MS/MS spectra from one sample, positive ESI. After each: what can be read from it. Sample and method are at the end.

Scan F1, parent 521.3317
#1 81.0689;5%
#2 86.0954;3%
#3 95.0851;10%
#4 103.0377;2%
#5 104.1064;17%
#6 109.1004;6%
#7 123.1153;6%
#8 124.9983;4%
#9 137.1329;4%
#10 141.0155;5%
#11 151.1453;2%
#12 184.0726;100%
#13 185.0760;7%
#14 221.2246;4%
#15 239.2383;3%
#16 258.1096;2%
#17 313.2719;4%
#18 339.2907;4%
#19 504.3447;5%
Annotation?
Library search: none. No confident formula. Low-mass fragments fit 109.1004 C8H13+, 104.1064 C5H14NO+, 95.0851 C7H11+. Commonly read as 104.1064 (choline), though other structures fit. RT 428 s.

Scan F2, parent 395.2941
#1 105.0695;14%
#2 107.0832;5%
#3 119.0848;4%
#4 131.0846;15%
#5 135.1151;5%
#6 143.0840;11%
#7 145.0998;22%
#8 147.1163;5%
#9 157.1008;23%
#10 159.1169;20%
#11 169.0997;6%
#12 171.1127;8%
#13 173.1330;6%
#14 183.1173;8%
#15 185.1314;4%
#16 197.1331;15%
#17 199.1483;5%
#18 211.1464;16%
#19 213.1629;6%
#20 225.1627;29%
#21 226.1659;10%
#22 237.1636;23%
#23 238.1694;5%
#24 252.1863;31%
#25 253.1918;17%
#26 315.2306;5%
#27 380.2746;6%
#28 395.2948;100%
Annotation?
Best ion formula, uncertain: C27H39O2+. Likely class: Steroids and steroid derivatives. RT 389 s.
Annotated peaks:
  395.2948: C27H39O2+ (precursor)
  315.2306: C21H31O2+ loss of C6H8
  252.1863: C19H24+•
  237.1636: C18H21+
  225.1627: C17H21+
  213.1629: C16H21+
  211.1464: C16H19+
  185.1314: C14H17+
  169.0997: C13H13+
  159.1169: C12H15+
  157.1008: C12H13+
  147.1163: C11H15+
  145.0998: C11H13+
  143.0840: C11H11+
  131.0846: C10H11+
  119.0848: C9H11+
  105.0695: C8H9+

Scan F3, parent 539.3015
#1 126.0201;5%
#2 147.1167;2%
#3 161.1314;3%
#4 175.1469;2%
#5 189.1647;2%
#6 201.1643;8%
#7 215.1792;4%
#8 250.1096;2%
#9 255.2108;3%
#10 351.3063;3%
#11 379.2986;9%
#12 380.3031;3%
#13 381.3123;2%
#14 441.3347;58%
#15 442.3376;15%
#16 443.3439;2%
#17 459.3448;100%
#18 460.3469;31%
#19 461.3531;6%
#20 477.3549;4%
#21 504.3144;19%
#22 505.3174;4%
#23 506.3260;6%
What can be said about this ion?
Ion formula C27H48NaO7S+; adduct and structure open. This scan alone may not settle the call. RT 357 s.

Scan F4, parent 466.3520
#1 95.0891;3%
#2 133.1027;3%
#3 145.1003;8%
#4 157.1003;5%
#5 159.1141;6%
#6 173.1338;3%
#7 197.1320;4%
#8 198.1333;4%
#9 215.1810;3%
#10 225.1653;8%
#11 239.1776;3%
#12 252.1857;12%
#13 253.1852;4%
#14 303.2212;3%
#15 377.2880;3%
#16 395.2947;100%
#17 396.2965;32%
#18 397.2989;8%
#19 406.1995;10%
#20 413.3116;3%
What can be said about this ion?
Best ion formula, uncertain: C27H48NO5+. The call may need more than this one scan. RT 390 s.

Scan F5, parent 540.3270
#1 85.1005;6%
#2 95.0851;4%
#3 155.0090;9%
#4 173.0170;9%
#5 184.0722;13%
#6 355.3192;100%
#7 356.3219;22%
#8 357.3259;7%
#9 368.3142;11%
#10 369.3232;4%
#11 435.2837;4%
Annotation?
Probably LPS 19:0, C25H50NO9P, as [M+H]+. RT 468 s.
Annotated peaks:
  435.2837: C22H44O6P+
  368.3142: C22H42NO3+
  355.3192: C22H43O3+
  155.0090: C3H8O5P+
  85.1005: C6H13+

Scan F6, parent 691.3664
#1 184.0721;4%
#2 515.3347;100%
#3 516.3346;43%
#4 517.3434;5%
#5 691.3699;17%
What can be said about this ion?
Best ion formula, uncertain: C35H56NaO12+. RT 370 s.
Annotated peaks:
  691.3699: C35H56NaO12+ (precursor)
  515.3347: C31H47O6+

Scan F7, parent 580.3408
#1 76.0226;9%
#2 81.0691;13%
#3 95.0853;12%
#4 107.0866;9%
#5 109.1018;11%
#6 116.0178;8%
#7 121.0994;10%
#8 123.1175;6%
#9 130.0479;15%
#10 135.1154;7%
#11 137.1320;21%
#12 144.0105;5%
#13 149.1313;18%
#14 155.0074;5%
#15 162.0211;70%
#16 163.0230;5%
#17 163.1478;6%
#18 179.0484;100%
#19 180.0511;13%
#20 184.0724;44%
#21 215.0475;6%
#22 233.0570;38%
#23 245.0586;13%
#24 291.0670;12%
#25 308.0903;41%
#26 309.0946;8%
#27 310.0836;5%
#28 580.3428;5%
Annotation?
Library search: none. No confident formula. Low-mass fragments fit 163.1478 C12H19+, 149.1313 C11H17+, 137.1320 C10H17+, 95.0853 C7H11+, 81.0691 C6H9+. RT 414 s.

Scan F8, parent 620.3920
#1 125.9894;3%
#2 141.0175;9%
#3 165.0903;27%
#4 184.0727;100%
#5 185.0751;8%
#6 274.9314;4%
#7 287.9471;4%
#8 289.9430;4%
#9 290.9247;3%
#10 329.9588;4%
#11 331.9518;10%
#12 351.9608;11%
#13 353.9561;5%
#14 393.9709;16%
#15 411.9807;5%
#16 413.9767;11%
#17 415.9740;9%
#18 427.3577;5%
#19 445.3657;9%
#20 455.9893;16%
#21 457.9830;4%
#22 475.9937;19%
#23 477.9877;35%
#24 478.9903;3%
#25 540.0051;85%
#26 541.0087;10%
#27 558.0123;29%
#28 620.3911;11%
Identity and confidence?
Best ion formula, uncertain: C31H59NO9P+. RT 454 s.

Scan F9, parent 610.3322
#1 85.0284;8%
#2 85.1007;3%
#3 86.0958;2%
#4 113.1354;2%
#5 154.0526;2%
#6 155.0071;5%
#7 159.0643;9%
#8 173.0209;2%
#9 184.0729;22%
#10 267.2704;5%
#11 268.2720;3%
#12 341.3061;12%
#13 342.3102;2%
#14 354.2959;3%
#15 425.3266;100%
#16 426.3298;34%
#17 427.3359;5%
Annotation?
Tentatively the lipid PS 22:1;O (C28H52NO11P, [M+H]+). RT 465 s.
Annotated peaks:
  341.3061: C24H39N+•
  159.0643: C7H11O4+
  85.0284: C4H5O2+

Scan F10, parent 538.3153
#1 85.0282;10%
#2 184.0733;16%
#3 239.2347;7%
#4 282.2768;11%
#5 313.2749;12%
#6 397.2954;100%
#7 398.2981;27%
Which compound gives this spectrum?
Ion formula C25H49NO9P+; adduct and structure open. RT 435 s.

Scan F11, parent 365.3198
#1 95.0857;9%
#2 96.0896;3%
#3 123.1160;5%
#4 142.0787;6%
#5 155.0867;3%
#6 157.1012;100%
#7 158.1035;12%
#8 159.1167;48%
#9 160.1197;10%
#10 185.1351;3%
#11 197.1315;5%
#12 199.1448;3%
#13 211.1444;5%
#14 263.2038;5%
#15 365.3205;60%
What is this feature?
Best ion formula, uncertain: C27H41+. RT 495 s.
Annotated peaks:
  365.3205: C27H41+ (precursor)
  197.1315: C15H17+
  159.1167: C12H15+
  157.1012: C12H13+
  123.1160: C9H15+
  95.0857: C7H11+

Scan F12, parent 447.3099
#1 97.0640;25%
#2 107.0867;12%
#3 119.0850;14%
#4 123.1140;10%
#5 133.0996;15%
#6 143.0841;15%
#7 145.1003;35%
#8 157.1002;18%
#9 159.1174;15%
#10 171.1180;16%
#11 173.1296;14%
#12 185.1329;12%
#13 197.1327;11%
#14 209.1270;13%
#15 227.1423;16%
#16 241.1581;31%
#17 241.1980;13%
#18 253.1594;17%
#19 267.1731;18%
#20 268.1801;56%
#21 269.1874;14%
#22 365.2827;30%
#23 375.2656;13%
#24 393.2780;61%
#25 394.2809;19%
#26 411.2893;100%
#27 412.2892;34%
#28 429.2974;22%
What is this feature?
[M+H]+ of C27H42O5; best candidate, uncertain: 7alpha,12alpha-dihydroxy-3-oxocholest-4-en-27-oic acid, CC(CCCC(C)C1CCC2C3C(O)CC4=CC(=O)CCC4(C)C3CC(O)C12C)C(=O)O. Likely class: Steroids and steroid derivatives. RT 366 s.
Annotated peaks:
  429.2974: C27H41O4+ loss of H2O
  411.2893: C27H39O3+ loss of 2 H2O
  393.2780: C27H37O2+ loss of 3 H2O
  375.2656: C27H35O+ loss of H8O4
  365.2827: C26H37O+ loss of CH6O4
  269.1874: C19H25O+
  268.1801: C19H24O+•
  241.1581: C17H21O+
  227.1423: C16H19O+
  157.1002: C12H13+
  145.1003: C11H13+
  143.0841: C11H11+
  133.0996: C10H13+
  119.0850: C9H11+
  97.0640: C6H9O+
Structure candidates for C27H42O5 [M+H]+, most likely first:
  7alpha,12alpha-dihydroxy-3-oxocholest-4-en-27-oic acid, CC(CCCC(C)C1CCC2C3C(O)CC4=CC(=O)CCC4(C)C3CC(O)C12C)C(=O)O (69%)
  CC(CCC(=O)C(C)(C)O)C1CCC2C3C(O)CC4=CC(=O)CCC4(C)C3CC(O)C12C (5%)
  none of these (26%)

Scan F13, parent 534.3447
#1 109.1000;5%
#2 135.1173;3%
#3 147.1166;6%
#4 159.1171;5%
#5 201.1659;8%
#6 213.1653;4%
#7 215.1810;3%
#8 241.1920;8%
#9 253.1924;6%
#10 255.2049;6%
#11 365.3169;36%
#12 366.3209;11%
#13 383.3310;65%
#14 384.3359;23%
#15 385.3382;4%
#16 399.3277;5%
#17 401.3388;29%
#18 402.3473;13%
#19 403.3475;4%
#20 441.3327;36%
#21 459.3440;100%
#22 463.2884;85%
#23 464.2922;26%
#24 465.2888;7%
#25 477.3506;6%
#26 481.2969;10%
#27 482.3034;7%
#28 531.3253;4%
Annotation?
Best ion formula, uncertain: C27H52NO7S+. This ion alone may not settle the call. RT 357 s.

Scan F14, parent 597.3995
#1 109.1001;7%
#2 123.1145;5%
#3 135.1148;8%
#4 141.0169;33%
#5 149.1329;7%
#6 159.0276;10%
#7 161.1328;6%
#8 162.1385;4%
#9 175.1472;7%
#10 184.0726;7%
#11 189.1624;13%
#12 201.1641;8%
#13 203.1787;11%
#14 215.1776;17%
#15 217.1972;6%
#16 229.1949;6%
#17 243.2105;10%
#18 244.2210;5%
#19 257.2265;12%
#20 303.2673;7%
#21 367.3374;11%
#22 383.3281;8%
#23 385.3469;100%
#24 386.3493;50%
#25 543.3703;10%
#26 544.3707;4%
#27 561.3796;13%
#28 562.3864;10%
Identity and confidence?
Ion C33H57O9+, likely [M+H]+ of C33H56O9; structure open. RT 393 s.

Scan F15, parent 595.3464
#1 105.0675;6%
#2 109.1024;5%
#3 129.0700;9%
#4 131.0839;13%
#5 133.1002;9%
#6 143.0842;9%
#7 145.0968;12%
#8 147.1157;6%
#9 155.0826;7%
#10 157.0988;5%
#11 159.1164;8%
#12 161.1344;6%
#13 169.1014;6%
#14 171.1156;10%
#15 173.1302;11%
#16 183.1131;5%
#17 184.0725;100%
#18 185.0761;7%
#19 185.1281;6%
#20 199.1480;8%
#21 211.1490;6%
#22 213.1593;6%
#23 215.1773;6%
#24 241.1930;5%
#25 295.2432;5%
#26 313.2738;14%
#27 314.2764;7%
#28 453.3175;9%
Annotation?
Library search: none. No confident formula. Low-mass fragments fit 171.1156 C13H15+, 159.1164 C12H15+, 147.1157 C11H15+, 145.0968 C6H13N2O2+, 143.0842 C11H11+, 133.1002 C10H13+, 129.0700 C10H9+. RT 431 s.

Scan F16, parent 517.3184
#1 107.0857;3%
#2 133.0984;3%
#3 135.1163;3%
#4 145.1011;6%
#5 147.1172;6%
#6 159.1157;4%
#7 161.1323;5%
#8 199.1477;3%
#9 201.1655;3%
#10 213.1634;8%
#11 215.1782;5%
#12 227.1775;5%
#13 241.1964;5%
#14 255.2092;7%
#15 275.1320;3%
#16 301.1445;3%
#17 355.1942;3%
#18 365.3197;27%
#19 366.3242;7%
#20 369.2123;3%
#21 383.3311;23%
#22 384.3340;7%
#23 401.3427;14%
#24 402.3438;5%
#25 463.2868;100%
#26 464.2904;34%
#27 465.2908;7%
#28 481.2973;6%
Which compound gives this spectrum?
Ion C27H49O7S+, likely [M+H]+ of C27H48O7S; structure open. Likely class: Steroids and steroid derivatives. RT 355 s.
Annotated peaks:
  481.2973: C27H45O5S+ loss of 2 H2O
  463.2868: C27H43O4S+ loss of 3 H2O
  401.3427: C24H49O2S+
  383.3311: C24H47OS+
  255.2092: C19H27+
  241.1964: C15H29S+
  227.1775: C17H23+
  215.1782: C16H23+
  213.1634: C16H21+
  161.1323: C12H17+
  159.1157: C12H15+
  145.1011: C11H13+
Structure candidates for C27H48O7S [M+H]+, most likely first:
  CC(CCCC(C)C1CCC2C3C(O)CC4CC(O)CCC4(C)C3CC(O)C12C)COS(=O)(=O)O (in silico) (13%)
  none of these (87%)

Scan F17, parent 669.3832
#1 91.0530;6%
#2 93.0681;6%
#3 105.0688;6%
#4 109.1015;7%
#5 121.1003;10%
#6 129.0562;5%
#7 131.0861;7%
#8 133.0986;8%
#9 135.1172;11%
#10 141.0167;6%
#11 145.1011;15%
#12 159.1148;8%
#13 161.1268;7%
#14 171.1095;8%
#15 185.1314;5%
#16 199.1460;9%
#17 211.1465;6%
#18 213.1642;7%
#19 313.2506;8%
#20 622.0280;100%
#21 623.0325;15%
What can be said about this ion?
Best ion formula, uncertain: C35H57O12+. Much of the strong signal is not assigned to this ion. RT 370 s.

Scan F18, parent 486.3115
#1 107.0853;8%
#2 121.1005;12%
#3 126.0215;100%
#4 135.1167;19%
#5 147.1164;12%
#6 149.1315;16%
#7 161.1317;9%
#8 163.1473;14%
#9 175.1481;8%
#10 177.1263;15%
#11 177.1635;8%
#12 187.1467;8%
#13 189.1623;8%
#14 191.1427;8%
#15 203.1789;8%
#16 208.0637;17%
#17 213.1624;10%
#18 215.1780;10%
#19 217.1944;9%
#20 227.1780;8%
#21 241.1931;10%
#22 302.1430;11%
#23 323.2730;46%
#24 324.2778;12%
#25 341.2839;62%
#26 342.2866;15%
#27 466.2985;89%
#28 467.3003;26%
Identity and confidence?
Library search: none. No confident formula. Low-mass fragments fit 163.1473 C12H19+, 161.1317 C12H17+, 149.1315 C11H17+, 147.1164 C11H15+, 135.1167 C10H15+, 121.1005 C9H13+, 107.0853 C8H11+. RT 356 s.

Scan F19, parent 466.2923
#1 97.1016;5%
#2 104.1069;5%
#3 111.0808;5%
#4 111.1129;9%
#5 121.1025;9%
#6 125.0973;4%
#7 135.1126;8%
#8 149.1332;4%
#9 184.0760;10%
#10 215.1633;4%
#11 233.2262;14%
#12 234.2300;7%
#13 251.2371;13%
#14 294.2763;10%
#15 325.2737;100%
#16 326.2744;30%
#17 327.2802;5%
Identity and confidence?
Ion formula C22H45NO7P+; adduct and structure open. Likely class: Glycerophospholipids. This scan alone may not settle the call. RT 406 s.
Annotated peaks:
  325.2737: C20H37O3+
  233.2262: C17H29+
  215.1633: C12H23O3+
  111.0808: C7H11O+
  104.1069: C5H14NO+
  97.1016: C7H13+

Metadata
Source given for the study: food metagenome
Acquired on: maXis
Material: food and beverage
Method: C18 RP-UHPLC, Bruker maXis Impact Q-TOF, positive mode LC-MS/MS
Extract: ethanol
Dataset: Global Foodomics dataset 3500
